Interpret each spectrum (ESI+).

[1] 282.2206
Tall (>40%): 282.2216 [precursor]; 134.0964 [C9H12N+ (loss of C11H16)]
Medium (10-40%): 211.1336; 135.0988
Short (<10%): 210.1270 [C15H16N+ (loss of C5H12)]; 116.1091
ID: Tentatively N-phenyl-4-(2,4,4-trimethylpentan-2-yl)aniline, CC(C)(C)CC(C)(C)c1ccc(Nc2ccccc2)cc1 (C20H27N, [M+H]+). Class: Benzene and substituted derivatives. Elutes at 530 s.
Possible structures for C20H27N [M+H]+ (probability): N-phenyl-4-(2,4,4-trimethylpentan-2-yl)aniline, CC(C)(C)CC(C)(C)c1ccc(Nc2ccccc2)cc1 (0.58); DBDPA, CC(C)(C)c1ccc(Nc2ccc(C(C)(C)C)cc2)cc1 (0.10); 4-(2-methylheptan-2-yl)-N-phenylaniline, CCCCCC(C)(C)c1ccc(Nc2ccccc2)cc1 (0.06); other (0.26)

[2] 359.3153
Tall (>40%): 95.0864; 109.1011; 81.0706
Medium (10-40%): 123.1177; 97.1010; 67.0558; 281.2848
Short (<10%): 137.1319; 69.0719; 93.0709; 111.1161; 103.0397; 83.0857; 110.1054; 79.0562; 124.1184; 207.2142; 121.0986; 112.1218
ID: By mass alone: 137.1319 C10H17+, 111.1161 C8H15+, 109.1011 C8H13+, 97.1010 C7H13+, 83.0857 C6H11+, 81.0706 C6H9+. No formula scored well. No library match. Elutes at 533 s.

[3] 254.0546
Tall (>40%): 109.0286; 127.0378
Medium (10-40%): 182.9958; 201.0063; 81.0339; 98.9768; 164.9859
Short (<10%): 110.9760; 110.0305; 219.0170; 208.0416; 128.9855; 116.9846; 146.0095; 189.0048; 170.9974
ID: By mass alone: 109.0286 C6H5O2+, 81.0339 C5H5O+. No formula scored well. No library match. Elutes at 34 s.

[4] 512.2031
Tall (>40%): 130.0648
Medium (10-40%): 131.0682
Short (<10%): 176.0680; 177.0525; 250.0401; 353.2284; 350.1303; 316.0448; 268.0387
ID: By mass alone: 130.0648 C9H8N+. Formula candidates: C21H35N3NaO8S+ (score 0.14, explains 100%); C26H30N3O8+ (score 0.11, explains 95%); C27H34N3O3S2+ (score 0.09, explains 100%). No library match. Elutes at 282 s.

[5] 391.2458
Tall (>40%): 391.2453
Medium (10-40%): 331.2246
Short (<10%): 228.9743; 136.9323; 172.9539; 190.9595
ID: Tentative composition C21H36NaO5+. Elutes at 454 s.

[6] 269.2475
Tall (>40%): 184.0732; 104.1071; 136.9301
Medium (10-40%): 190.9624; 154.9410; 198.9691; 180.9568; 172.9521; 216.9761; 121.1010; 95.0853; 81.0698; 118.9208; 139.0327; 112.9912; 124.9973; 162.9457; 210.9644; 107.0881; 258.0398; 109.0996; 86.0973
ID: By mass alone: 95.0853 C7H11+, 81.0698 C6H9+. No formula scored well. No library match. Elutes at 420 s.

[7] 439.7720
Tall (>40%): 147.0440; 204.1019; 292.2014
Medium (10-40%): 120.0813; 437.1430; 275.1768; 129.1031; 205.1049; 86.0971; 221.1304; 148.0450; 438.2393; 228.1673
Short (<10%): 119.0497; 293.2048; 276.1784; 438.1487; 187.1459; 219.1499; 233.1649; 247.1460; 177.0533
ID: By mass alone: 120.0813 C8H10N+, 86.0971 C5H12N+. No formula scored well. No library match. Elutes at 222 s.

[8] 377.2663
Tall (>40%): 377.2660 [precursor]
Medium (10-40%): 113.0605 [C6H9O2+]; 295.2647
Short (<10%): 125.0209 [C4H6NaO3+]; 317.2459; 95.0484 [C6H7O+]; 95.0866; 121.0980; 98.9752; 114.0659; 107.0865; 296.2657; 119.0843; 135.1164 [C10H15+]
ID: Tentative composition C21H38NaO4+. Another ion of the same compound would help confirm this. Elutes at 525 s.

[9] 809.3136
Tall (>40%): 177.0544 [C10H9O3+]; 207.0649 [C11H11O4+]; 265.1544 [C14H21N2O3+]
Medium (10-40%): 441.2022 [C24H29N2O6+]; 633.2662; 178.0576
Short (<10%): 145.0273 [C9H5O2+]; 369.1187 [C17H21O9+]; 442.2037; 208.0686; 634.2680; 809.3102 [precursor]; 266.1588; 351.1072 [C17H19O8+]; 175.0393 [C10H7O3+]; 291.1338 [C15H19N2O4+]; 248.1289; 443.2116; 370.1176; 635.2745; 117.0345; 603.2562
ID: Tentative composition C41H49N2O15+. Elutes at 285 s.

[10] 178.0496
Tall (>40%): 135.0321 [C7H5NO2+•]; 150.0554 [C8H8NO2+ (loss of CO)]
Medium (10-40%): 95.0501; 107.0371 [C6H5NO+•]; 122.0585; 89.0389 [C7H5+ (loss of C2H3NO3)]; 130.0663; 136.0342
Short (<10%): 149.0599; 135.0005; 134.0362; 79.0422; 153.0167; 106.0300; 151.0585; 117.0336 [C8H5O+ (loss of CH3NO2)]; 105.0447
ID: Likely formula C9H7NO3 ([M+H]+, ion C9H8NO3+). Elutes at 183 s.
Possible structures for C9H7NO3 [M+H]+ (probability): 5-Methoxyisatin, COc1ccc2c(c1)C(=O)C(=O)N2 (0.07); 6-methoxy-1,3-benzoxazole-2-carbaldehyde, COc1ccc2nc(C=O)oc2c1 (0.06); other (0.87)

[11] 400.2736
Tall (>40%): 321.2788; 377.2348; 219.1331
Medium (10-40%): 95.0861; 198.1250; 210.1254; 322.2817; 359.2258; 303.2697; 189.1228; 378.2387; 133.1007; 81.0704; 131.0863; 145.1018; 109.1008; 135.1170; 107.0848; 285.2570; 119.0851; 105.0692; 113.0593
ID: By mass alone: 145.1018 C11H13+, 135.1170 C10H15+, 133.1007 C10H13+, 119.0851 C9H11+, 109.1008 C8H13+, 107.0848 C8H11+, 105.0692 C8H9+, 95.0861 C7H11+, 81.0704 C6H9+. No formula scored well. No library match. Elutes at 521 s.

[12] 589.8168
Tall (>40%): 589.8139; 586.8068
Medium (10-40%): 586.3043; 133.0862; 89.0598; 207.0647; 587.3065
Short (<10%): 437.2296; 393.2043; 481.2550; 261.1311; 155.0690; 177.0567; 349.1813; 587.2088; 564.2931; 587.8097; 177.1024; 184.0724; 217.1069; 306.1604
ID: By mass alone: 133.0862 C6H13O3+, 89.0598 C4H9O2+. No formula scored well. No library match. Elutes at 257 s.

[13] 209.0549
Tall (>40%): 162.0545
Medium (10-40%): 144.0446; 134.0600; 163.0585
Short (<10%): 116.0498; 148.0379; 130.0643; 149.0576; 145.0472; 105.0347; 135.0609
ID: Tentative composition C9H9N2O4+. Elutes at 100 s.

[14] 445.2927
Tall (>40%): 445.2920 [precursor]
Medium (10-40%): 385.2688 [C23H38NaO3+ (loss of C2H4O2)]
Short (<10%): 386.2702; 303.2685 [C21H35O+ (loss of C4H7NaO4)]
ID: Tentative composition C25H42NaO5+. Elutes at 553 s.

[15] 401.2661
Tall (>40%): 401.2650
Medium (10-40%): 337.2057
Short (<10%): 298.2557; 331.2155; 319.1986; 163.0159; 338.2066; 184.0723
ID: Tentative composition C23H38NaO4+. Another ion of the same compound would help confirm this. Elutes at 503 s.

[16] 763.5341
Tall (>40%): 393.2606 [C21H38NaO5+]
Medium (10-40%): 184.0725 [C9H12O4+•]; 394.2642
Short (<10%): 575.5053 [C37H67O4+ (loss of C5H9NaO6)]; 185.0762; 395.2695; 333.2381; 760.5746; 186.0790; 576.5060; 195.0012
ID: Tentative composition C42H76NaO10+. Elutes at 498 s.

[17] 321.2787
Tall (>40%): 95.0858 [C7H11+]; 81.0707 [C6H9+]; 321.2790 [precursor]; 93.0698 [C7H9+]; 109.1015 [C8H13+]; 91.0548 [C7H7+]
Medium (10-40%): 105.0697 [C8H9+]; 107.0845 [C8H11+]; 79.0547 [C6H7+]; 121.1010 [C9H13+]; 113.0594 [C6H9O2+]; 119.0861 [C9H11+]; 133.1008 [C10H13+ (loss of C11H24O2)]; 131.0851 [C10H11+ (loss of C11H26O2)]; 87.0441 [C4H7O2+]; 135.1171 [C10H15+ (loss of C11H22O2)]; 67.0553; 147.1162 [C11H15+ (loss of C10H22O2)]; 145.1010 [C11H13+ (loss of C10H24O2)]; 95.0506; 123.1165 [C9H15+ (loss of C12H22O2)]; 81.0346
ID: Likely formula C21H36O2 ([M+H]+, ion C21H37O2+). Elutes at 484 s.

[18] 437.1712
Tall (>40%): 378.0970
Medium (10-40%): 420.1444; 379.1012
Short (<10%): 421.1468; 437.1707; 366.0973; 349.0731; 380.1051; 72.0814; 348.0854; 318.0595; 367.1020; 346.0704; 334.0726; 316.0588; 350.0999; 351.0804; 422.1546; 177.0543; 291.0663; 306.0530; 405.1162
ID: Precursor loses NH3 to 420.1444, C3H9N to 378.0970. Formula candidates: C24H25N2O6+ (score 0.87, explains 54%). If C24H25N2O6+: main product ions: 420.1444 C24H22NO6+, 378.0970 C21H16NO6+, 366.0973 C20H16NO6+. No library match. Elutes at 253 s.

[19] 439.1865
Tall (>40%): 177.0543 [C10H9O3+]
Medium (10-40%): 145.0281 [C9H5O2+]; 178.0581
Short (<10%): 351.0843 [C20H15O6+ (loss of C4H12N2)]; 149.0607; 117.0334; 265.1550; 355.8505; 319.0623; 179.0616; 146.0328
ID: Tentative composition C24H27N2O6+. Another ion of the same compound would help confirm this. Elutes at 280 s.

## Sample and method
Source given for the study: food metagenome
Acquired on: maXis
Material: Corn_raw
Extract: ethanol-water (19:1)
Method: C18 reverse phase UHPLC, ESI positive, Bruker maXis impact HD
Food category: food_source_plant
Setting: solid material, frozen
Data set: GFOP - Food - Beverage - Data set 1
Tags: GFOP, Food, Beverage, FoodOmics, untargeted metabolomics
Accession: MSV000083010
